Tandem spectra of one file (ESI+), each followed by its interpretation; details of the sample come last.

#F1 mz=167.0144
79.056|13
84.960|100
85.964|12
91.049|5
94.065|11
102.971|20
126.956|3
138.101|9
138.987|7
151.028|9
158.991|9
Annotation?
Reads as inorganic or metal-containing ion. A better scan would help confirm this. RT = 1.3 min

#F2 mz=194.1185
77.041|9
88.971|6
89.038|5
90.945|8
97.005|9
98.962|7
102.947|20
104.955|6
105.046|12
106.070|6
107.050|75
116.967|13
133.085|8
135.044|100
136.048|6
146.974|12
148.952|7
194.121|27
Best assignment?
The ion is C11H16NO2+. A better scan would help confirm this. RT = 2.3 min.
Annotated peaks: 89.038 C7H5+; 107.050 C7H7O+ (loss of C4H9NO); 135.044 C8H7O2+ (loss of C3H9N)

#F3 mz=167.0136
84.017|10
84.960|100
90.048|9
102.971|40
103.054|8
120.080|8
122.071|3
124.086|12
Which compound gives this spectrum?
Reads as inorganic or metal-containing ion. RT = 1.3 min

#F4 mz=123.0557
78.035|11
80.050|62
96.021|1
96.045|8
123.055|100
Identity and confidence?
Likely Nicotinamide, NC(=O)c1cccnc1 (C6H6N2O, [M+H]+). Likely class: Pyridines and derivatives. RT = 1.9 min.
Annotated peaks: 78.035 C5H4N+ (loss of CH3NO); 80.050 C5H6N+ (loss of HNCO); 96.045 C5H6NO+ (loss of HCN); 123.055 C6H7N2O+ precursor
Candidates for C6H6N2O [M+H]+, with the chance of each: 0.89 Nicotinamide, NC(=O)c1cccnc1; 0.11 not listed

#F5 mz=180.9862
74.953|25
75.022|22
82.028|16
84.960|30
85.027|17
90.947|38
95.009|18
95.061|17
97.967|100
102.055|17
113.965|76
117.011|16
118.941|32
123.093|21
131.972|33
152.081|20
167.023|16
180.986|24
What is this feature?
Unknown. RT = 1.4 min

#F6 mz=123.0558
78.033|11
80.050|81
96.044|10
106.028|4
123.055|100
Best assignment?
Likely Nicotinamide, NC(=O)c1cccnc1 (C6H6N2O, [M+H]+). Likely class: Pyridines and derivatives. RT = 2.1 min.
Annotated peaks: 78.033 C5H4N+ (loss of CH3NO); 80.050 C5H6N+ (loss of HNCO); 96.044 C5H6NO+ (loss of HCN); 106.028 C6H4NO+ (loss of NH3); 123.055 C6H7N2O+ precursor
Candidates for C6H6N2O [M+H]+, with the chance of each: 0.90 Nicotinamide, NC(=O)c1cccnc1; 0.10 not listed

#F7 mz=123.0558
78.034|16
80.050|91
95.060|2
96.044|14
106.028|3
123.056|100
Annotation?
Likely Nicotinamide, NC(=O)c1cccnc1 (C6H6N2O, [M+H]+). Likely class: Pyridines and derivatives. RT = 1.7 min.
Annotated peaks: 78.034 C5H4N+ (loss of CH3NO); 80.050 C5H6N+ (loss of HNCO); 96.044 C5H6NO+ (loss of HCN); 123.056 C6H7N2O+ precursor
Candidates for C6H6N2O [M+H]+, with the chance of each: 0.90 Nicotinamide, NC(=O)c1cccnc1; 0.10 not listed

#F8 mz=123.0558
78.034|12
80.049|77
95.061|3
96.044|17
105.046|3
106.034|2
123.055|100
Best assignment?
Likely Nicotinamide, NC(=O)c1cccnc1 (C6H6N2O, [M+H]+). Likely class: Pyridines and derivatives. RT = 1.6 min.
Annotated peaks: 78.034 C5H4N+ (loss of CH3NO); 80.049 C5H6N+ (loss of HNCO); 96.044 C5H6NO+ (loss of HCN); 123.055 C6H7N2O+ precursor
Candidates for C6H6N2O [M+H]+, with the chance of each: 0.89 Nicotinamide, NC(=O)c1cccnc1; 0.11 not listed

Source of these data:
MS platform: maXis
Method: aqueous extract
Run type: blank
Study: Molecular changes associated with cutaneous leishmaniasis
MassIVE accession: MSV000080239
